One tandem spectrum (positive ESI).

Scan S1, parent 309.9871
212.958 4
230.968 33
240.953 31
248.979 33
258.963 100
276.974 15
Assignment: Reads as inorganic or metal-containing ion. Retention 1.3 min.

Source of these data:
Organism or sample type: Sorghum bicolor
Mass spectrometer: Orbitrap Fusion
Study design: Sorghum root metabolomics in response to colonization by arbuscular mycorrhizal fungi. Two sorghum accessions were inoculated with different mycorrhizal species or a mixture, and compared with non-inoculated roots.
Material: root
Method: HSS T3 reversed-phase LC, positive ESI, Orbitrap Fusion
Strain: accession PI29
Dataset: Sorghum Root Metabolomics
